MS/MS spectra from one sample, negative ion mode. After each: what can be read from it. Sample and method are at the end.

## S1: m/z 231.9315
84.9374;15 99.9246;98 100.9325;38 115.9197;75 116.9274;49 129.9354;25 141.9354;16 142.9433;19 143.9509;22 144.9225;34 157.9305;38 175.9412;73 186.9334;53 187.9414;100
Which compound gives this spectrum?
Reads as inorganic or metal-containing ion. Estimated probability 0.80. tR 8.3 min. Energy setting: 30.

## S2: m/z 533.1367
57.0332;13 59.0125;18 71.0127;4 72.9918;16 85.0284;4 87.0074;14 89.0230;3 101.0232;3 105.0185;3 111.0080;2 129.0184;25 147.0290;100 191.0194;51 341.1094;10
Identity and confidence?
C18H29O18-; most likely C18H30O18 as [M-H]-. No structure assigned. Estimated probability 0.86. tR 8.3 min. Energy setting: 30.
Peaks:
191.0194 C6H7O7-
147.0290 C5H7O5-
129.0184 C5H5O4-
87.0074 C3H3O3-
72.9918 C2HO3-
59.0125 C2H3O2-
57.0332 C3H5O-

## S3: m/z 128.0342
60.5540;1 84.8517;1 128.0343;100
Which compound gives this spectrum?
Tentative composition C5H6NO3-. A better scan would help confirm this. tR 8.3 min. Energy setting: 30.

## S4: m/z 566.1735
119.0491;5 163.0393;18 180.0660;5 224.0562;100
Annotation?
No confident formula. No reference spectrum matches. tR 8.3 min. Energy setting: 30.

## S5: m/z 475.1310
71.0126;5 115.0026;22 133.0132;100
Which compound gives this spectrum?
Tentative composition C16H27O16-. Estimated probability 0.51. tR 8.3 min. Energy setting: 30.
Peaks:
133.0132 C4H5O5-
115.0026 C4H3O4-
71.0126 C3H3O2-

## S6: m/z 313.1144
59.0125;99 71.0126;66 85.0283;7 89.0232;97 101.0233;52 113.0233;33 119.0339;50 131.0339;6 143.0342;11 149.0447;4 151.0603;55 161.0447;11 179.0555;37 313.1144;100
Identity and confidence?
Mass differences fit C6H10O5 to 151.0603. Formula candidates: C11H21O10- (99% of fragment height). Under C11H21O10-: fragment formulas: 179.0555 C6H11O6-, 161.0447 C6H9O5-, 151.0603 C5H11O5-, 149.0447 C5H9O5-, 143.0342 C6H7O4-, 131.0339 C5H7O4-, 119.0339 C4H7O4-, 113.0233 C5H5O3-, 101.0233 C4H5O3-, 89.0232 C3H5O3-, 85.0283 C4H5O2-, 71.0126 C3H3O2-, 59.0125 C2H3O2-. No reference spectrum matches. tR 8.4 min. Energy setting: 30.

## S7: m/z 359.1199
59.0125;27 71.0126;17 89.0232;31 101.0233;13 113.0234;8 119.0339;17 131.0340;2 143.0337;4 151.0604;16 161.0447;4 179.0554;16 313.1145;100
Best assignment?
The ion is C12H23O12-. Estimated probability 0.98. tR 8.4 min. Energy setting: 30.
Peaks:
179.0554 C6H11O6-
161.0447 C6H9O5-
151.0604 C5H11O5-
119.0339 C4H7O4-
113.0234 C5H5O3-
101.0233 C4H5O3-
89.0232 C3H5O3-
71.0126 C3H3O2-
59.0125 C2H3O2-

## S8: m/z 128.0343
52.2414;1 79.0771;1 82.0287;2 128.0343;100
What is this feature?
Tentative composition C5H6NO3-. A better scan would help confirm this. tR 8.4 min. Energy setting: 30.

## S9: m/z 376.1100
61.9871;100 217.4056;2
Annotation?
Tentative composition C11H22NO13-. A better scan would help confirm this. Estimated probability 0.80. tR 8.4 min. Energy setting: 30.

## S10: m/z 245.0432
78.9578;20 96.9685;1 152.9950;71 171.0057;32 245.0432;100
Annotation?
Formula candidates: C6H14O8P- (95% of fragment height). If right, neutral C6H15O8P, [M-H]-. Under C6H14O8P-: peaks explained: 171.0057 C3H8O6P-, 152.9950 C3H6O5P-, 78.9578 O3P-. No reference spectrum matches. tR 8.4 min. Energy setting: 30.

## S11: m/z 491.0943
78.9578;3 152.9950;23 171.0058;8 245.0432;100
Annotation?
Tentative composition C12H29O16P2-. tR 8.5 min. Energy setting: 30.

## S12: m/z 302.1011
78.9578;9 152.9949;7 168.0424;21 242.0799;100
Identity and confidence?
The ion is C9H21NO8P-. tR 8.5 min. Energy setting: 30.

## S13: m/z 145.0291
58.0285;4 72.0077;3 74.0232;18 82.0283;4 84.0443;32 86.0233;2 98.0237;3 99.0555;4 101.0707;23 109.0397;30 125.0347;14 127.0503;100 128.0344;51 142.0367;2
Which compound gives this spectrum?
No confident formula. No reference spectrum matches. The spectrum may be mixed. tR 8.5 min. Energy setting: 30.

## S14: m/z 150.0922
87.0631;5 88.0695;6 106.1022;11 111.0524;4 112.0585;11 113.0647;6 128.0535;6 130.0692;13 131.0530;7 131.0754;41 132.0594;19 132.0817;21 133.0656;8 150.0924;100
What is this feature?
Mass differences fit CO2 to 106.1022. No confident formula. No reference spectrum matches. tR 8.5 min. Energy setting: 30.

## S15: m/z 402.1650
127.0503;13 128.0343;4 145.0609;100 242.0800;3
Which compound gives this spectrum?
Formula candidates: C20H24N3O6- (100% of fragment height). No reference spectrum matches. tR 8.5 min. Energy setting: 30.

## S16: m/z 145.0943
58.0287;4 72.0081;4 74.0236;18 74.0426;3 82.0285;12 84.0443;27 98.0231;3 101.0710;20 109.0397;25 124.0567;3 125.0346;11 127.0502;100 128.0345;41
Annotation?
No confident formula. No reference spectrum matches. The spectrum may be mixed. tR 8.5 min. Energy setting: 30.

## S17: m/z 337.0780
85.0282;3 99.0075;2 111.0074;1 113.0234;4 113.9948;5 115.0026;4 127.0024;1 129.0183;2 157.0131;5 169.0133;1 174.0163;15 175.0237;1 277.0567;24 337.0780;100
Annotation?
Mass differences fit C6H12O6 to 157.0131. Formula candidates: C13H13N4O7- (100% of fragment height); C13H21O6S2- (100% of fragment height). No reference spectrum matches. tR 8.5 min. Energy setting: 30.

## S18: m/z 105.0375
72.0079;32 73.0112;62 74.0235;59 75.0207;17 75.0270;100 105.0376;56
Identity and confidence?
Mass differences fit CH2O to 75.0270, CH4O to 73.0112. No confident formula. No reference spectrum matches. tR 8.5 min. Energy setting: 30.

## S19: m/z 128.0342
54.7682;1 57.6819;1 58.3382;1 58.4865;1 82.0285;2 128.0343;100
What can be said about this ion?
The ion is C5H6NO3-. A better scan would help confirm this. tR 8.6 min. Energy setting: 30.

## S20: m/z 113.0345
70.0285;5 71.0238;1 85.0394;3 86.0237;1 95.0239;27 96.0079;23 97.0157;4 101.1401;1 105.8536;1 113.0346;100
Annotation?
C4H5N2O2-; most likely C4H6N2O2 as [M-H]-. No structure assigned. Estimated probability 0.88. tR 8.6 min. Energy setting: 30.
Structure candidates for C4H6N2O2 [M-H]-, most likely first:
3-amino-5-hydroxy-3,4-dihydropyrrol-2-one, NC1CC(O)=NC1=O, p=0.14
1,6-dihydropyrimidine-2,6-diol, OC1=NC=CC(O)N1, p=0.05
2,5-Diketopiperazine, OC1=NCC(O)=NC1, p=0.04
other, p=0.77
Peaks:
113.0346 precursor
97.0157 C4H3NO2-•
96.0079 C4H2NO2- (NH3 lost)
95.0239 C4H3N2O- (H2O lost)
85.0394 C3H5N2O- (CO lost)
70.0285 C3H4NO- (HNCO lost)

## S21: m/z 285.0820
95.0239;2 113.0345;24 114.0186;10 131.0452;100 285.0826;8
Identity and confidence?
C10H13N4O6-; most likely C10H14N4O6 as [M-H]-. No structure assigned. Estimated probability 0.74. tR 8.6 min. Energy setting: 30.
Peaks:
285.0826 precursor
131.0452 C4H7N2O3-
114.0186 C4H4NO3-
113.0345 C4H5N2O2-

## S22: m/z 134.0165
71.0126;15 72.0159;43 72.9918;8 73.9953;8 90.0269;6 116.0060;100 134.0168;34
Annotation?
Tentative composition C4H5O5-. The selected precursor is its M+1 isotope peak. tR 8.6 min. Energy setting: 30.

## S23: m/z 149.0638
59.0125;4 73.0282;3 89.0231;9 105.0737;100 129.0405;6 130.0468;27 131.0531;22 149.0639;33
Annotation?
Mass differences fit H2O to 131.0531, CO2 to 105.0737. Formula candidates: C6H13O2S- (62% of fragment height). If right, neutral C6H14O2S, [M-H]-. Under C6H13O2S-: peaks explained: 131.0531 C6H11OS-, 105.0737 C5H13S-. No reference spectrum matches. tR 8.6 min. Energy setting: 30.

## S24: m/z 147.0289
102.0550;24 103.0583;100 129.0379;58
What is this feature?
The ion is C5H7O5-. Some main peaks are unassigned, so the spectrum may be mixed. The spectrum may be mixed. tR 8.7 min. Energy setting: 30.

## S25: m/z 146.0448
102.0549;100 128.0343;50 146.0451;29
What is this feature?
C5H8NO4-; most likely C5H9NO4 as [M-H]-. No structure assigned. Estimated probability 0.78. tR 8.7 min. Energy setting: 30.
Structure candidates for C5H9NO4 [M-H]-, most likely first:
glutamic acid, NC(CCC(=O)O)C(=O)O, p=0.21
threo-beta-Methylaspartic acid, CC(C(=O)O)C(N)C(=O)O, p=0.05
other, p=0.74
Peaks:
146.0451 precursor
128.0343 C5H6NO3- (H2O lost)
102.0549 C4H8NO2- (CO2 lost)

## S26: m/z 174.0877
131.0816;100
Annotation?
[M-H]- of C6H13N3O3, probably Citrulline, NC(=O)NCCCC(N)C(=O)O. Estimated probability 0.78. tR 8.7 min. Energy setting: 30.
Structure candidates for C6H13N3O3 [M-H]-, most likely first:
Citrulline, NC(=O)NCCCC(N)C(=O)O, p=0.78
other, p=0.22
Peaks:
131.0816 C5H11N2O2- (HNCO lost)

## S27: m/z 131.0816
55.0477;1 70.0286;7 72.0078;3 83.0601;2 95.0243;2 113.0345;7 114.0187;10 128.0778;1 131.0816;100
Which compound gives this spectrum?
The ion is C5H11N2O2-. tR 8.7 min. Energy setting: 30.

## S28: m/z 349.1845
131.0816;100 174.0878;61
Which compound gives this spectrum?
Tentative composition C12H25N6O6-. Estimated probability 0.89. tR 8.7 min. Energy setting: 30.
Peaks:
174.0878 C6H12N3O3-
131.0816 C5H11N2O2-

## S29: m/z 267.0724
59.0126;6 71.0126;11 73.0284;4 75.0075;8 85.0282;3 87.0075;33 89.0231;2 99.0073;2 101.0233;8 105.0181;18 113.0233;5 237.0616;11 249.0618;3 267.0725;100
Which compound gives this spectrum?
Mass differences fit C6H10O5 to 105.0181, C6H12O6 to 87.0075. Formula candidates: C10H11N4O5- (100% of fragment height). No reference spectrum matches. tR 8.8 min. Energy setting: 30.

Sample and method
Organism or sample type: Arabidopsis thaliana
Instrument: Thermo Q Exactive HF hybrid Orbitrap
Preparation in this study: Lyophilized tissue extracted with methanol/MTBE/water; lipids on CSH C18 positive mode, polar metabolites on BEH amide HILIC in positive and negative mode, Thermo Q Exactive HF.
Material: plant tissue
Method: HILIC amide, negative mode
Project: Arabidopsis Nit1 knockout metabolomics
